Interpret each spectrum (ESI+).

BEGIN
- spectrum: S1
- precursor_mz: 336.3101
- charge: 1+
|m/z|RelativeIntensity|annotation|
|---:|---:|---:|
|57.0703|37|C4H9+|
|71.0858|28|C5H11+|
|80.9480|15||
|85.1013|22|C6H13+|
|89.0597|100||
|90.9768|3||
|107.0699|4||
|133.0859|31||
|151.0965|74|C6H15O4+|
|319.2853|17|C18H39O4+|
END
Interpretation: Likely Triethylene Glycol Monododecyl Ether, CCCCCCCCCCCCOCCOCCOCCO or a close isomer (C18H38O4, [M+NH4]+). Likely class: Organooxygen compounds. Elutes at 424 s.
Candidates for C18H38O4 [M+NH4]+, with the chance of each: Triethylene Glycol Monododecyl Ether, CCCCCCCCCCCCOCCOCCOCCO (0.78); 2-[2-[2-(10-methylundecoxy)ethoxy]ethoxy]ethanol, CC(C)CCCCCCCCCOCCOCCOCCO (0.03); something else (0.19)

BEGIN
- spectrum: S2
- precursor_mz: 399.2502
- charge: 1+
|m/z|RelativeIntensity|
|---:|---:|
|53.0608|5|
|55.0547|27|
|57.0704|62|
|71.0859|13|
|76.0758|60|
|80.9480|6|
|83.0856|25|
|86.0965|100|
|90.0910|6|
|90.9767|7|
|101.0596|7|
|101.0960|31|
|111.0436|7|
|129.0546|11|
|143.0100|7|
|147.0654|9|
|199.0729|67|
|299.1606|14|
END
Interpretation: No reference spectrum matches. No formula scored well. Small ions: 129.0546 C6H9O3+, 90.0910 C4H12NO+, 86.0965 C5H12N+, 83.0856 C6H11+, 76.0758 C3H10NO+, 71.0859 C5H11+, 57.0704 C4H9+, 55.0547 C4H7+. Elutes at 424 s.

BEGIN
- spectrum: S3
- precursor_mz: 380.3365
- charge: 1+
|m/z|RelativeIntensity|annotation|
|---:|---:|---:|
|57.0703|27|C4H9+|
|71.0857|27|C5H11+|
|85.1012|16|C6H13+|
|89.0597|100||
|90.9767|9||
|107.0705|7|C4H11O3+|
|107.9666|6||
|133.0859|39||
|151.0968|7|C6H15O4+|
|177.1122|9||
|195.1225|35|C8H19O5+|
|363.3104|27|C20H43O5+|
END
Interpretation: Likely 3,6,9,12-Tetraoxatetracosan-1-ol, CCCCCCCCCCCCOCCOCCOCCOCCO or a close isomer (C20H42O5, [M+NH4]+). Likely class: Organooxygen compounds. Elutes at 423 s.
Candidates for C20H42O5 [M+NH4]+, with the chance of each: 3,6,9,12-Tetraoxatetracosan-1-ol, CCCCCCCCCCCCOCCOCCOCCOCCO (0.79); 2-[2-[2-[2-(5-methylundecoxy)ethoxy]ethoxy]ethoxy]ethanol, CCCCCCC(C)CCCCOCCOCCOCCOCCO (0.05); something else (0.16)

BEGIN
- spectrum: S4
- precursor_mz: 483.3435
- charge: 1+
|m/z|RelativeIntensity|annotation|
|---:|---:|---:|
|57.0704|16|C4H9+|
|64.9778|6||
|68.9291|1||
|71.0858|10|C5H11+|
|73.0286|9|C3H5O2+|
|76.9935|1||
|79.0810|2||
|80.9481|3||
|85.1013|8|C6H13+|
|87.9512|1||
|89.0597|43||
|90.0629|2||
|90.9765|3||
|133.0858|24||
|134.0886|2||
|165.8942|2||
|177.1122|2||
|220.9350|3||
|278.8922|2||
|283.1745|8||
|288.9210|2||
|340.8687|1||
|447.3446|2||
|483.3438|100|C29H48NaO4+ precursor|
END
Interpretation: Ion formula probably C29H48NaO4+. The call may need more than this one scan. Elutes at 433 s.

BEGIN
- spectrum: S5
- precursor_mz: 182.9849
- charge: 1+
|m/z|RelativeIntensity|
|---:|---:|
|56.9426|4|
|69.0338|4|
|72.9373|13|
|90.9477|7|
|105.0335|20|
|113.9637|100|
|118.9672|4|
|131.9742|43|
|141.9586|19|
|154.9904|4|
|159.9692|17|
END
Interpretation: Reads as inorganic or metal-containing ion. Elutes at 426 s.

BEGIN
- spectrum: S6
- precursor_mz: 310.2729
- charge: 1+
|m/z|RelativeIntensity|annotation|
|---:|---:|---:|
|80.9480|5||
|95.0854|3||
|110.0599|14|C6H8NO+|
|156.0113|4||
|156.0767|9||
|250.2527|5|C17H32N+|
|278.2473|100|C18H32NO+|
|279.2506|13||
END
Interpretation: Ion formula probably C19H36NO2+. Elutes at 438 s.

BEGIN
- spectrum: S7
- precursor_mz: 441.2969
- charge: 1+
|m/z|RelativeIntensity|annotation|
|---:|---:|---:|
|57.8968|2||
|80.9478|3||
|81.0701|6|C6H9+|
|83.0860|2|C6H11+|
|90.9765|39||
|93.0700|6|C7H9+|
|95.0856|28|C7H11+|
|105.0694|4|C8H9+|
|107.0852|10|C8H11+|
|107.9668|4||
|109.1012|19|C8H13+|
|111.0801|4|C7H11O+|
|119.0857|4|C9H11+|
|121.1014|11|C9H13+|
|123.1164|6|C9H15+|
|133.1016|9|C10H13+|
|135.1165|14|C10H15+|
|137.1322|3|C10H17+|
|139.1121|3|C9H15O+|
|147.1168|4|C11H15+|
|149.1326|13|C11H17+|
|158.9642|14||
|159.1167|3|C12H15+|
|161.1323|14|C12H17+|
|163.1479|13|C12H19+|
|175.1476|10|C13H19+|
|177.1635|5|C13H21+|
|201.1632|5|C15H21+|
|203.1797|12|C15H23+|
|215.1797|9|C16H23+|
|217.1960|8|C16H25+|
|220.9338|3||
|226.9512|3||
|423.3632|4||
|441.2968|100|C26H42NaO4+ precursor|
END
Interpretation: C26H42NaO4+; most likely C26H42O4 as [M+Na]+. No structure assigned. Elutes at 432 s.
Candidates for C26H42O4 [M+Na]+, with the chance of each: Maxacalcitol, C=C1C(=CC=C2CCCC3(C)C2CCC3C(C)OCCC(C)(C)O)CC(O)CC1O (0.35); CC(=O)OC1CCC2(C)C(CCC3C2CCC2(C)C(C(C)CCC(=O)O)CCC32)C1 (0.06); something else (0.59)

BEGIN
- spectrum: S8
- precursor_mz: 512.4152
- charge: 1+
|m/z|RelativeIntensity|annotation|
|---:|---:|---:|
|57.0703|28|C4H9+|
|71.0858|25|C5H11+|
|85.1011|14|C6H13+|
|89.0597|100|C4H9O2+|
|99.1169|4|C7H15+|
|133.0858|57|C6H13O3+|
|177.1125|12|C8H17O4+|
|257.2485|7|C16H33O2+|
|327.2015|7|C14H31O8+|
|495.3906|8|C26H55O8+|
END
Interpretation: [M+NH4]+ of C26H54O8; a weak lead is Dodecylheptaglycol, CCCCCCCCCCCCOCCOCCOCCOCCOCCOCCOCCO or something close to it. Likely class: Organooxygen compounds. Elutes at 421 s.
Candidates for C26H54O8 [M+NH4]+, with the chance of each: Dodecylheptaglycol, CCCCCCCCCCCCOCCOCCOCCOCCOCCOCCOCCO (0.53); something else (0.47)

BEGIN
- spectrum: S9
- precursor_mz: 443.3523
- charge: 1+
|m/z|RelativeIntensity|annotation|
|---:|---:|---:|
|55.0547|9|C4H7+|
|57.0704|43|C4H9+|
|59.0493|9|C3H7O+|
|69.0700|19|C5H9+|
|71.0855|18|C5H11+|
|79.0544|12|C6H7+|
|81.0697|10|C6H9+|
|83.0855|12|C6H11+|
|85.1010|16|C6H13+|
|90.9766|63||
|95.0855|51|C7H11+|
|97.1012|10|C7H13+|
|107.0852|25|C8H11+|
|109.1008|48|C8H13+|
|115.9588|9||
|121.1008|43|C9H13+|
|123.1160|11|C9H15+|
|145.0999|12||
|147.1171|18|C11H15+|
|149.1326|19|C11H17+|
|173.0964|13|C12H13O+|
|177.1636|100|C13H21+|
|189.1629|20|C14H21+|
|191.1062|14|C12H15O2+|
|191.8218|10||
|201.1269|25|C14H17O+|
|203.1798|21|C15H23+|
|215.1432|12|C15H19O+|
|233.1521|13||
|257.1894|18|C18H25O+|
|261.1479|57|C16H21O3+|
|285.1832|49||
|303.1948|40|C19H27O3+|
|425.3398|44|C29H45O2+|
END
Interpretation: Ion formula probably C29H47O3+. Elutes at 433 s.

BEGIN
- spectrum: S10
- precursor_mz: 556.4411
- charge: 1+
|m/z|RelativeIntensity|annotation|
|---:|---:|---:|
|57.0703|24|C4H9+|
|71.0857|25|C5H11+|
|80.9483|6||
|85.1014|15|C6H13+|
|87.0441|7|C4H7O2+|
|89.0597|100|C4H9O2+|
|117.0913|4|C6H13O2+|
|133.0859|41|C6H13O3+|
|177.1123|23|C8H17O4+|
|216.9239|4||
|351.1935|5||
END
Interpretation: Likely Octaethylene glycol monododecyl ether, CCCCCCCCCCCCOCCOCCOCCOCCOCCOCCOCCOCCO or a close isomer (C28H58O9, [M+NH4]+). Likely class: Organooxygen compounds. Elutes at 420 s.
Candidates for C28H58O9 [M+NH4]+, with the chance of each: Octaethylene glycol monododecyl ether, CCCCCCCCCCCCOCCOCCOCCOCCOCCOCCOCCOCCO (0.74); something else (0.26)

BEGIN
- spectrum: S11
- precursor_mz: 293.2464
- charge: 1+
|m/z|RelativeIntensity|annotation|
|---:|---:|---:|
|55.0547|6|C4H7+|
|67.0545|78|C5H7+|
|69.0700|7|C5H9+|
|80.9479|7||
|81.0699|92|C6H9+|
|83.0855|4|C6H11+|
|90.9764|5||
|91.0538|4|C7H7+|
|93.0698|16|C7H9+|
|95.0854|100|C7H11+|
|97.1011|6|C7H13+|
|105.0699|4|C8H9+|
|107.0853|13|C8H11+|
|109.1012|45|C8H13+|
|121.1008|21|C9H13+|
|123.1165|31|C9H15+|
|131.0860|5|C10H11+|
|133.1009|6|C10H13+|
|135.1166|16|C10H15+|
|137.1322|13|C10H17+|
|145.1013|6|C11H13+|
|149.1322|14|C11H17+|
|151.1486|4|C11H19+|
|159.1157|4||
|161.1326|4|C12H17+|
|163.1120|4||
|173.1325|15||
|187.1488|12||
|241.1529|5||
|243.2111|4|C18H27+|
|284.8353|3||
|293.2469|18|C19H33O2+ precursor|
END
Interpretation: A weak lead: FA 18:3 methyl ester, C19H32O2, [M+H]+. Elutes at 432 s.

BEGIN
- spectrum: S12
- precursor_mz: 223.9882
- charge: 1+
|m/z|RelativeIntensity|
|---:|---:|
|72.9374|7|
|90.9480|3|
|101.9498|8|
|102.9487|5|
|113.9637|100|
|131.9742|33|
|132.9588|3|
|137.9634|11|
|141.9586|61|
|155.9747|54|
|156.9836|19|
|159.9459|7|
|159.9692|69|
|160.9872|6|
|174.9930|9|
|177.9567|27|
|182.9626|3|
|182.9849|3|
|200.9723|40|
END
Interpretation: Reads as inorganic or metal-containing ion. Elutes at 431 s.

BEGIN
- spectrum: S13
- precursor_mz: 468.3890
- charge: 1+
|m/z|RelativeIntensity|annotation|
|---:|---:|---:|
|57.0703|28|C4H9+|
|71.0858|24|C5H11+|
|85.1013|18|C6H13+|
|89.0597|100||
|133.0859|52||
|177.1122|11||
|257.2479|5|C16H33O2+|
|283.1742|11|C12H27O7+|
|451.3632|13|C24H51O7+|
END
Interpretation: [M+NH4]+ of C24H50O7; a weak lead is Hexaethylene glycol monododecyl ether, CCCCCCCCCCCCOCCOCCOCCOCCOCCOCCO or something close to it. Likely class: Organooxygen compounds. Elutes at 421 s.
Candidates for C24H50O7 [M+NH4]+, with the chance of each: Hexaethylene glycol monododecyl ether, CCCCCCCCCCCCOCCOCCOCCOCCOCCOCCO (0.57); something else (0.43)

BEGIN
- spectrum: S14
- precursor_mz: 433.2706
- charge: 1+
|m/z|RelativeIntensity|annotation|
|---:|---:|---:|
|67.0546|12|C5H7+|
|79.0543|5|C6H7+|
|81.0699|16|C6H9+|
|93.0701|9|C7H9+|
|95.0854|17|C7H11+|
|107.0856|7|C8H11+|
|109.1009|9|C8H13+|
|112.9997|100|CH6O4P+|
|121.1011|26|C9H13+|
|123.1167|4||
|135.1166|17|C10H15+|
|149.1318|5|C11H17+|
|151.1479|3||
|169.0259|60|C4H10O5P+|
|187.0363|15|C4H12O6P+|
|247.2417|14|C18H31+|
END
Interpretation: C22H42O6P+; most likely C22H41O6P as [M+H]+. No structure assigned. Elutes at 422 s.
Candidates, with the chance of each: CCCCCCCCC=CCCCCCCCC(=O)OCC1COP(=O)(OC)O1 as [M+H]+ (0.26); CCCCCC=CCC=CCCCCCCC=COCC(O)COP(=O)(O)OC as [M+H]+ (in silico) (0.09); CCCCCCCCC=CCCCCCCCC(=O)OCC(O)COP(=O)(O)OC as [M+H-H2O]+ (0.03); something else (0.62)

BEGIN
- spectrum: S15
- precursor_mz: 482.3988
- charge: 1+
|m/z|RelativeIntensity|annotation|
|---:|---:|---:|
|81.0699|33|C6H9+|
|89.0597|20||
|95.0854|100|C7H11+|
|107.0855|46|C8H11+|
|109.1011|74|C8H13+|
|111.0803|38|C7H11O+|
|119.0854|33|C9H11+|
|121.1011|45|C9H13+|
|123.1167|33|C9H15+|
|133.1010|36|C10H13+|
|135.1167|44|C10H15+|
|137.1324|19|C10H17+|
|145.1011|19|C11H13+|
|147.1167|28|C11H15+|
|149.1324|44|C11H17+|
|159.1168|20|C12H15+|
|161.1324|42|C12H17+|
|163.1480|67|C12H19+|
|173.1326|18|C13H17+|
|175.1480|38|C13H19+|
|177.1637|40|C13H21+|
|187.1478|24|C14H19+|
|189.1636|37|C14H21+|
|191.1793|19|C14H23+|
|195.1740|18|C13H23O+|
|201.1634|36|C15H21+|
|203.1794|58|C15H23+|
|215.1796|37|C16H23+|
|217.1950|31|C16H25+|
|219.1743|25|C15H23O+|
|221.1899|24|C15H25O+|
|229.1950|29|C17H25+|
|233.1897|21|C16H25O+|
|247.2051|31|C17H27O+|
|423.3619|76|C30H47O+|
|441.3724|56|C30H49O2+|
END
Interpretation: Ion formula probably C32H52NO2+. This ion alone may not settle the call. Elutes at 427 s.

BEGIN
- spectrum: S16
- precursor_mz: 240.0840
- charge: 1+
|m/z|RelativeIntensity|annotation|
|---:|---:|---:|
|73.0285|3||
|86.0601|3||
|87.0441|79|C4H7O2+|
|158.0810|32|C7H12NO3+|
|172.0967|100|C8H14NO3+|
|173.1006|3||
|240.0832|16|C9H15NNaO5+ precursor|
END
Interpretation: Ion formula probably C9H15NNaO5+. This ion alone may not settle the call. Elutes at 430 s.

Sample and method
Source: Mus musculus
Instrument: Q Exactive
Preparation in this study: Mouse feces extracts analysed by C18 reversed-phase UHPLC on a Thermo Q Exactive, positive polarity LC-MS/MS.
Material: feces
Medium: normal chow diet
Genotype: Fpr1 knockout
Dataset: SEED - Fpr1
Tags: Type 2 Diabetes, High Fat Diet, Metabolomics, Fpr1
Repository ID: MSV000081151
